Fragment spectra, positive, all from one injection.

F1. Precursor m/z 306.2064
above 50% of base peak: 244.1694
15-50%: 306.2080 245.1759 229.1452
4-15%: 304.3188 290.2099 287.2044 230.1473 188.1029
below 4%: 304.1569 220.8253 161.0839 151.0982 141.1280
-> Ion C18H28NO3+, likely [M+H]+ of C18H27NO3; structure open. (p = 0.80). Elutes at 5.6 min.
Assigned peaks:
- 229.1452 = C15H19NO+•
- 244.1694 = C16H22NO+ (loss of C2H6O2)
- 245.1759 = C16H23NO+•
- 306.2080 = C18H28NO3+ (precursor)

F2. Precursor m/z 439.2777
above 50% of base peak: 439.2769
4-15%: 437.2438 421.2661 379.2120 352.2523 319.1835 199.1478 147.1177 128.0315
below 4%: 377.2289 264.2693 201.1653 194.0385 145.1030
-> Composition C21H40N2NaO6+; not identified further. Another ion of the same compound would help confirm this. Elutes at 5.7 min.

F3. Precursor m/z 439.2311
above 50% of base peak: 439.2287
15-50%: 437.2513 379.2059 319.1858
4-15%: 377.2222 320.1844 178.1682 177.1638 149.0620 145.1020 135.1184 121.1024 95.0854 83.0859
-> Tentative composition C21H36NaO8+. This scan alone may not settle the call. Elutes at 5.7 min.

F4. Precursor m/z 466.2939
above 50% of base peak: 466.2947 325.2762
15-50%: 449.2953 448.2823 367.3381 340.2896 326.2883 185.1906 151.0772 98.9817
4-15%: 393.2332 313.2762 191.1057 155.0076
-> Neutral losses: H2O to 448.2823. Formula candidates: C29H40NO4+ 0.29. Elutes at 5.7 min.

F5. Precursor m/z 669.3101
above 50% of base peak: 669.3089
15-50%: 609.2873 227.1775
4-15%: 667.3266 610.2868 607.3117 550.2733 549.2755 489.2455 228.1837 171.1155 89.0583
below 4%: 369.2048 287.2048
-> Tentative composition C31H50NaO14+. Elutes at 5.7 min.

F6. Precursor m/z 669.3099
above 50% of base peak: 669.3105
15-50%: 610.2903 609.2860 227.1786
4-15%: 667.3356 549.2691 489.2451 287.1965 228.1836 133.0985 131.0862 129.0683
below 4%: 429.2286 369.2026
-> Tentative composition C31H50NaO14+. (p = 0.71). Elutes at 5.7 min.
Assigned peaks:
- 227.1786 = C17H23+
- 287.1965 = C17H28NaO2+
- 369.2026 = C21H30NaO4+
- 489.2451 = C25H38NaO8+ (loss of C6H12O6)
- 549.2691 = C29H41O10+ (loss of C2H9NaO4)
- 609.2860 = C29H46NaO12+ (loss of C2H4O2)
- 669.3105 = C31H50NaO14+ (precursor)

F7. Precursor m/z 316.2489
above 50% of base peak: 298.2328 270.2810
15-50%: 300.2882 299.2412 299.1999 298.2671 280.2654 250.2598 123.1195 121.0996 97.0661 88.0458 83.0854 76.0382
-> Composition C17H34NO4+; not identified further. This scan alone may not settle the call. Much of the strong signal is not assigned to this ion. Elutes at 5.7 min.

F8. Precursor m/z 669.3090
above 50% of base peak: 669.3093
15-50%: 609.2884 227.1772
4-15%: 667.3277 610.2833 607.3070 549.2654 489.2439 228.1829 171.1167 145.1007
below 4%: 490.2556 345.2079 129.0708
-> Tentative composition C31H50NaO14+. (p = 0.71). Elutes at 5.7 min.
Assigned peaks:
- 145.1007 = C11H13+
- 171.1167 = C13H15+
- 489.2439 = C25H38NaO8+ (loss of C6H12O6)
- 607.3070 = C30H48NaO11+ (loss of CH2O3)
- 669.3093 = C31H50NaO14+ (precursor)

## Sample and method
Organism: Homo sapiens
Mass spectrometer: maXis impact HD
Sample: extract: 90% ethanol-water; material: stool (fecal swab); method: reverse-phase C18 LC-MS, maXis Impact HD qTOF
Study: American Gut Phase 1 - Metabolomics
Accession: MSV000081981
